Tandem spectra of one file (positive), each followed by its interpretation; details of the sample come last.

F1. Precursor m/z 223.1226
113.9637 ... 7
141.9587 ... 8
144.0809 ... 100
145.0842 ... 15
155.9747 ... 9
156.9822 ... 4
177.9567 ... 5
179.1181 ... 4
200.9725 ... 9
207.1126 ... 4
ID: Low-mass fragments fit 144.0809 C10H10N+. Candidate ion formulas, none certain: C15H15N2+ 0.28. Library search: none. It comes off at 131 s.

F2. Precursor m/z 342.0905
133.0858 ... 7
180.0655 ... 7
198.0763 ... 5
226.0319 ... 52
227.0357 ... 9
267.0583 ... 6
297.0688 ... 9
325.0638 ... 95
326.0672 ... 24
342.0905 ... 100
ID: Best ion formula, uncertain: C17H16N3O3S+. Confidence 0.51. It comes off at 131 s.
Fragment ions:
  180.0655 C9H10NO3+ loss of C8H6N2S
  226.0319 C13H8NOS+ loss of C4H8N2O2
  267.0583 C15H11N2OS+ loss of C2H5NO2
  297.0688 C16H13N2O2S+ loss of CH3NO
  325.0638 C17H13N2O3S+ loss of NH3
  342.0905 C17H16N3O3S+ precursor

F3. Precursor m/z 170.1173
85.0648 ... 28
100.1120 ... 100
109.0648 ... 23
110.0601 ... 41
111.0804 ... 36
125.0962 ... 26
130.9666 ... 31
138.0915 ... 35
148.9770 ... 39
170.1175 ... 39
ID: Likely formula C9H15NO2 ([M+H]+, ion C9H16NO2+). Confidence 0.79. It comes off at 132 s.
Fragment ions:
  85.0648 C5H9O+ loss of C4H7NO
  100.1120 C6H14N+ loss of C3H2O2
  109.0648 C7H9O+ loss of C2H7NO
  110.0601 C6H8NO+ loss of C3H8O
  111.0804 C7H11O+ loss of C2H5NO
  125.0962 C8H13O+ loss of CH3NO
  138.0915 C8H12NO+ loss of CH4O
  170.1175 C9H16NO2+ precursor

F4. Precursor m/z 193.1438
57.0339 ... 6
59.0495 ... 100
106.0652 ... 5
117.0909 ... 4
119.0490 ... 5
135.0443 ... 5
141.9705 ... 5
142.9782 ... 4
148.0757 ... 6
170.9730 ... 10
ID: Best ion formula, uncertain: C9H21O4+. Likely class: Organooxygen compounds. Confidence 0.74. It comes off at 133 s.
Fragment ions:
  57.0339 C3H5O+ loss of C6H16O3
  59.0495 C3H7O+ loss of C6H14O3
  117.0909 C6H13O2+ loss of C3H8O2
Possible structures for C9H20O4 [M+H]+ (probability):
  0.16 2-[2-(2-hydroxypropoxy)propoxy]propan-1-ol, CC(O)COC(C)COC(C)CO
  0.11 3-[3-(3-hydroxypropoxy)propoxy]propan-1-ol, OCCCOCCCOCCCO
  0.73 none of these

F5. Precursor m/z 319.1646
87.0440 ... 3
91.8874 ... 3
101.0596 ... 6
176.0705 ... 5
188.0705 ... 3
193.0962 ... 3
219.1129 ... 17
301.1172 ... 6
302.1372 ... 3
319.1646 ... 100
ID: Best ion formula, uncertain: C17H23N2O4+. Confidence 0.68. It comes off at 133 s.
Fragment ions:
  87.0440 C4H7O2+
  101.0596 C5H9O2+
  176.0705 C10H10NO2+ loss of C7H13NO2
  188.0705 C11H10NO2+ loss of C6H13NO2
  219.1129 C12H15N2O2+ loss of C5H8O2
  319.1646 C17H23N2O4+ precursor

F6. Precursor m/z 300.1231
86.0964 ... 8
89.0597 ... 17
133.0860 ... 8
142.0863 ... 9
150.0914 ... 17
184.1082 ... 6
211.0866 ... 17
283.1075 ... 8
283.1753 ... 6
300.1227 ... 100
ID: Low-mass fragments fit 150.0914 C9H12NO+, 142.0863 C7H12NO2+, 133.0860 C6H13O3+, 89.0597 C4H9O2+, 86.0964 C5H12N+. No formula scored well. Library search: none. It comes off at 134 s.

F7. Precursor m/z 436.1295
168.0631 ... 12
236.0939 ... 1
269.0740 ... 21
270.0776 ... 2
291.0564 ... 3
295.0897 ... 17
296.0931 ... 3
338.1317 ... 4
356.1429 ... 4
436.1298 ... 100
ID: Likely formula C21H23N3O4S ([M+Na]+, ion C21H23N3NaO4S+). Likely class: Benzothiazepines. Another ion of the same compound would help confirm this. Confidence 0.81. It comes off at 136 s.
Fragment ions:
  168.0631 C6H11NNaO3+
  269.0740 C15H13N2OS+ loss of C6H10NNaO3
  291.0564 C15H12N2NaOS+ loss of C6H11NO3
  295.0897 C17H15N2OS+ loss of C4H8NNaO3
  338.1317 C19H20N3OS+ loss of C2H3NaO3
  356.1429 C19H22N3O2S+ loss of C2HNaO2
  436.1298 C21H23N3NaO4S+ precursor

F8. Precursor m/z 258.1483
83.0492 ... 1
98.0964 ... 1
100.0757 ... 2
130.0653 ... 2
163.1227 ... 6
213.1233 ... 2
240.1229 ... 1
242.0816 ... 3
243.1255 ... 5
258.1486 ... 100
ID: Low-mass fragments fit 163.1227 C10H15N2+, 130.0653 C9H8N+, 100.0757 C5H10NO+, 98.0964 C6H12N+, 83.0492 C5H7O+. No formula scored well. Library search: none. It comes off at 136 s.

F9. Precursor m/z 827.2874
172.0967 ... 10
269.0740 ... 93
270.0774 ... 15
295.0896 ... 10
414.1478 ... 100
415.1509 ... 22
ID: Likely formula C21H23N3O4S ([2M+H]+, ion C42H47N6O8S2+). Another ion of the same compound would help confirm this. Confidence 0.76. It comes off at 137 s.
Fragment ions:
  172.0967 C8H14NO3+

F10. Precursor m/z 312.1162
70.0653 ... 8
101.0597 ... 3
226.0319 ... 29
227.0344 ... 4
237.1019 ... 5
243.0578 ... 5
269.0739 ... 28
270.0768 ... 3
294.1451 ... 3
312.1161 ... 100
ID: Likely formula C17H17N3OS ([M+H]+, ion C17H18N3OS+). Confidence 0.87. It comes off at 138 s.
Fragment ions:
  70.0653 C4H8N+
  226.0319 C13H8NOS+ loss of C4H10N2
  237.1019 C15H13N2O+ loss of C2H5NS
  243.0578 C13H11N2OS+ loss of C4H7N
  269.0739 C15H13N2OS+ loss of C2H5N
  312.1161 C17H18N3OS+ precursor
Possible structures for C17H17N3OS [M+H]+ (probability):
  0.32 6-piperazin-1-ylbenzo[b][1,4]benzothiazepin-2-ol, Oc1ccc2c(c1)Sc1ccccc1C(N1CCNCC1)=N2
  0.07 Oc1ccc2c(c1)C(N1CCNCC1)=Nc1ccccc1S2 (in silico)
  0.04 6-piperazin-1-ylbenzo[b][1,4]benzothiazepine 11-oxide, O=S1c2ccccc2N=C(N2CCNCC2)c2ccccc21
  0.03 6-piperazin-1-ylbenzo[b][1,4]benzothiazepin-9-ol, Oc1ccc2c(c1)Sc1ccccc1N=C2N1CCNCC1
  0.54 none of these

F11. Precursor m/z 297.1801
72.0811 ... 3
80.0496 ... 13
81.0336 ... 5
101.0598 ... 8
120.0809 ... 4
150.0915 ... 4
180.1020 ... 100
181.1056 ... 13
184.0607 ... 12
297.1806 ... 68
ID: Best ion formula, uncertain: C15H25N2O4+. Another ion of the same compound would help confirm this. Confidence 0.61. It comes off at 139 s.
Fragment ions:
  80.0496 C5H6N+
  81.0336 C5H5O+
  101.0598 C5H9O2+ loss of C10H16N2O2
  180.1020 C10H14NO2+ loss of C5H11NO2
  184.0607 C8H10NO4+ loss of C7H15N
  297.1806 C15H25N2O4+ precursor

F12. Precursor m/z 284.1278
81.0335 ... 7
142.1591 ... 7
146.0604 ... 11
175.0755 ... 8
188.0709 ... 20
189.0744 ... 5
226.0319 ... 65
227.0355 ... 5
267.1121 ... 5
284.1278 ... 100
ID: Best ion formula, uncertain: C17H18NO3+. It comes off at 140 s.

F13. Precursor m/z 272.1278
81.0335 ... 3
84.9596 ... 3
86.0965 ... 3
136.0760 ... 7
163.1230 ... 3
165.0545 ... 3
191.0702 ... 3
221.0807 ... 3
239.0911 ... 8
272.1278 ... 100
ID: Best ion formula, uncertain: C16H18NO3+. It comes off at 140 s.

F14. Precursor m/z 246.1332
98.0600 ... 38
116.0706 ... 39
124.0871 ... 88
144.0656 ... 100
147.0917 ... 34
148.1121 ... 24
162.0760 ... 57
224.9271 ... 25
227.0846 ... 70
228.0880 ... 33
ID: Likely formula C11H19NO5 ([M+H]+, ion C11H20NO5+). Likely class: Carboxylic acids and derivatives. Confidence 0.82. It comes off at 141 s.
Fragment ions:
  98.0600 C5H8NO+ loss of C6H12O4
  116.0706 C5H10NO2+ loss of C6H10O3
  144.0656 C6H10NO3+ loss of C5H10O2
  148.1121 C10H14N+ loss of CH6O5
  162.0760 C6H12NO4+ loss of C5H8O

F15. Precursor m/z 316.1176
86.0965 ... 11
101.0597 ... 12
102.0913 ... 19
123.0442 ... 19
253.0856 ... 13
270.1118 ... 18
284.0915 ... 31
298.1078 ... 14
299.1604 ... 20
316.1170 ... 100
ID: Likely formula C17H17NO5 ([M+H]+, ion C17H18NO5+). Confidence 0.84. It comes off at 142 s.
Fragment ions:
  86.0965 C5H12N+
  101.0597 C5H9O2+
  102.0913 C5H12NO+
  123.0442 C7H7O2+ loss of C10H11NO3
  253.0856 C16H13O3+ loss of CH5NO2
  270.1118 C16H16NO3+ loss of CH2O2
  284.0915 C16H14NO4+ loss of CH4O
  298.1078 C17H16NO4+ loss of H2O
  316.1170 C17H18NO5+ precursor

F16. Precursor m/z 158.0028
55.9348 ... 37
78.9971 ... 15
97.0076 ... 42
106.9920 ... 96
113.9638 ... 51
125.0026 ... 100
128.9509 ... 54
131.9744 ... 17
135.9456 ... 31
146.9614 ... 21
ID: Likely iron adduct ion: FeC5H10O2+. A better scan would help confirm this. Confidence 0.95. It comes off at 142 s.

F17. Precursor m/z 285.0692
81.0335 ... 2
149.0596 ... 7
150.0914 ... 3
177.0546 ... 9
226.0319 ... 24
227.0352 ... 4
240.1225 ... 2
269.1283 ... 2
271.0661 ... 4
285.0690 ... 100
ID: Low-mass fragments fit 81.0335 C5H5O+. No formula scored well. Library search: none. It comes off at 143 s.

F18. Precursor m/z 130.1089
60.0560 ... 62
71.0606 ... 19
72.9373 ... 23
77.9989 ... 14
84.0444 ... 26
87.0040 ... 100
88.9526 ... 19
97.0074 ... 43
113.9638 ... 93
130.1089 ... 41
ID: Likely formula C4H11N5 ([M+H]+, ion C4H12N5+). Some main peaks are unassigned, so the spectrum may be mixed. It comes off at 144 s.

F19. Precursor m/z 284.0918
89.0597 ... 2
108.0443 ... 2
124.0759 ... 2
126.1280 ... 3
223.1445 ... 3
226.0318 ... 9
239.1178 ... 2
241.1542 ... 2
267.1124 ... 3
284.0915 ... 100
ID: Low-mass fragments fit 108.0443 C6H6NO+, 89.0597 C4H9O2+. No formula scored well. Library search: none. It comes off at 145 s.

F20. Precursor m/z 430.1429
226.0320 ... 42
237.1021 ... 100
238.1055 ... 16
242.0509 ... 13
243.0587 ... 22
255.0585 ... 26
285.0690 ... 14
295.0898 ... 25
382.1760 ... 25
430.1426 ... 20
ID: Candidate ion formulas, none certain: C21H24N3O5S+ 0.80. If right, neutral C21H23N3O5S, [M+H]+. If C21H24N3O5S+: fragment formulas: 382.1760 C21H24N3O4+, 295.0898 C17H15N2OS+, 285.0690 C15H13N2O2S+, 255.0585 C14H11N2OS+, 243.0587 C13H11N2OS+, 237.1021 C15H13N2O+, 226.0320 C13H8NOS+. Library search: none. It comes off at 147 s.

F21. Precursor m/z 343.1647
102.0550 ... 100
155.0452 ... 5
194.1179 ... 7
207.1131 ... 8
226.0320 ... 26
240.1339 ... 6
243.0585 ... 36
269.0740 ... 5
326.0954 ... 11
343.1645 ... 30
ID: Likely formula C19H22N2O4 ([M+H]+, ion C19H23N2O4+). Confidence 0.82. It comes off at 148 s.
Fragment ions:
  102.0550 C4H8NO2+
  155.0452 C6H7N2O3+ loss of C13H16O
  194.1179 C11H16NO2+ loss of C8H7NO2
  207.1131 C11H15N2O2+ loss of C8H8O2
  343.1645 C19H23N2O4+ precursor

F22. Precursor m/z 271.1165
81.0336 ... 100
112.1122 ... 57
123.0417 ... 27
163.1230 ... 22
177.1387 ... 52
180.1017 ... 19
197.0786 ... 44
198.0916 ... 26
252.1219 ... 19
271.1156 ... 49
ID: Low-mass fragments fit 163.1230 C10H15N2+, 112.1122 C7H14N+, 81.0336 C5H5O+. No formula scored well. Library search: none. It comes off at 148 s.

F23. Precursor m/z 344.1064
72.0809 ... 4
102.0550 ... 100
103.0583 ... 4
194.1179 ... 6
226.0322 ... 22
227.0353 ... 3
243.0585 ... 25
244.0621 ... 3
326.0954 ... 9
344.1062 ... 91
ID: Best ion formula, uncertain: C17H18N3O3S+. Confidence 0.66. It comes off at 149 s.
Fragment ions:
  102.0550 C4H8NO2+
  226.0322 C13H8NOS+ loss of C4H10N2O2
  243.0585 C13H11N2OS+ loss of C4H7NO2
  326.0954 C17H16N3O2S+ loss of H2O
  344.1062 C17H18N3O3S+ precursor

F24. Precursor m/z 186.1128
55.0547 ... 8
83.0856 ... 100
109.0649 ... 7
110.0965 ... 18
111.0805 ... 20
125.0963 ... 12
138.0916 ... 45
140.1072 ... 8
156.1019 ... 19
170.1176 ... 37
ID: Likely formula C9H15NO3 ([M+H]+, ion C9H16NO3+). Confidence 0.82. It comes off at 149 s.
Fragment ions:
  55.0547 C4H7+ loss of C5H9NO3
  83.0856 C6H11+ loss of C3H5NO3
  109.0649 C7H9O+ loss of C2H7NO2
  110.0965 C7H12N+ loss of C2H4O3
  111.0805 C7H11O+ loss of C2H5NO2
  125.0963 C8H13O+ loss of CH3NO2
  138.0916 C8H12NO+ loss of CH4O2
  140.1072 C8H14NO+ loss of CH2O2
  156.1019 C8H14NO2+ loss of CH2O

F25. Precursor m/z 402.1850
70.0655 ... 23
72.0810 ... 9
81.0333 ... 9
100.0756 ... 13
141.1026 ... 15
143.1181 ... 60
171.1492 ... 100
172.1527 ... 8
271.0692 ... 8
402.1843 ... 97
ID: Best ion formula, uncertain: C21H28N3O3S+. Confidence 0.58. It comes off at 150 s.
Fragment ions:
  70.0655 C4H8N+
  72.0810 C4H10N+
  81.0333 C5H5O+
  100.0756 C5H10NO+
  141.1026 C7H13N2O+
  143.1181 C7H15N2O+
  171.1492 C9H19N2O+
  402.1843 C21H28N3O3S+ precursor
Possible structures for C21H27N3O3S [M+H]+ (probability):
  0.11 O=S1(=O)c2ccccc2N(CCCN2CCN(CCO)CC2)c2ccccc21 (in silico)
  0.05 O=S1c2ccccc2N(CCCN2CCN(CCO)CC2)c2cc(O)ccc21
  0.84 none of these

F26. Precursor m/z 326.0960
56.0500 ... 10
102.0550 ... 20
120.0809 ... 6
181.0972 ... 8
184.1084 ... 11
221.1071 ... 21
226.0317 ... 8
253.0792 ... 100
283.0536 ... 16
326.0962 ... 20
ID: Low-mass fragments fit 120.0809 C8H10N+, 102.0550 C4H8NO2+, 56.0500 C3H6N+. Candidate ion formulas, none certain: C17H16N3O2S+ 0.41; C11H17N3NaO7+ 0.10. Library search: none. It comes off at 150 s.

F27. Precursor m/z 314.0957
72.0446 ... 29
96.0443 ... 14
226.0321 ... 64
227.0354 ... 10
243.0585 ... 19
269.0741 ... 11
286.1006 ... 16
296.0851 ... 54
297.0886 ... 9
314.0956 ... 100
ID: Best ion formula, uncertain: C16H16N3O2S+. Confidence 0.51. It comes off at 151 s.
Fragment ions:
  72.0446 C3H6NO+
  96.0443 C5H6NO+
  226.0321 C13H8NOS+ loss of C3H8N2O
  243.0585 C13H11N2OS+ loss of C3H5NO
  269.0741 C15H13N2OS+ loss of CH3NO
  286.1006 C15H16N3OS+ loss of CO
  296.0851 C16H14N3OS+ loss of H2O
  314.0956 C16H16N3O2S+ precursor

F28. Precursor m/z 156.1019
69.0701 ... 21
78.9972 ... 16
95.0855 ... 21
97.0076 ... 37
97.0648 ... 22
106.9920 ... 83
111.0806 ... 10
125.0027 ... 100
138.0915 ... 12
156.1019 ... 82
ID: Likely formula C8H13NO2 ([M+H]+, ion C8H14NO2+). Some main peaks are unassigned, so the spectrum may be mixed. It comes off at 151 s.

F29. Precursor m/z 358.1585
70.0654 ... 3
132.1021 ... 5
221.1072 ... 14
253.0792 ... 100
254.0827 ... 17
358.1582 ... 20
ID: Likely formula C19H23N3O2S ([M+H]+, ion C19H24N3O2S+). Confidence 0.80. It comes off at 152 s.
Fragment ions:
  132.1021 C6H14NO2+
  221.1072 C15H13N2+ loss of C4H11NO2S
  253.0792 C15H13N2S+ loss of C4H11NO2
  358.1582 C19H24N3O2S+ precursor
Possible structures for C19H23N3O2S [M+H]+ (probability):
  0.17 OCCN(CCO)CCN=C1Nc2ccccc2Sc2ccccc21 (in silico)
  0.05 OCCOCCNCCN=C1Nc2ccccc2Sc2ccccc21 (in silico)
  0.78 none of these

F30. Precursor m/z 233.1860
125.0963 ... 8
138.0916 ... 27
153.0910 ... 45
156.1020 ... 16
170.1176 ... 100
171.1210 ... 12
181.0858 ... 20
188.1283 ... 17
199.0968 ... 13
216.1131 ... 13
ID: Likely formula C11H21NO3 ([M+NH4]+, ion C11H25N2O3+). A better scan would help confirm this. Confidence 0.76. It comes off at 152 s.
Fragment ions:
  125.0963 C8H13O+ loss of C3H12N2O2
  138.0916 C8H12NO+ loss of C3H13NO2
  156.1020 C8H14NO2+ loss of C3H11NO
  170.1176 C9H16NO2+ loss of C2H9NO
  188.1283 C9H18NO3+ loss of C2H7N

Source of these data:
Organism or sample type: Homo sapiens
MS platform: Q Exactive
Method: positive mode, Q Exactive
Material: stool
Clinical group: schizophrenia
Title: Schizophrenia and aging study
Tags: Metabolomics, Stool, LC/MS
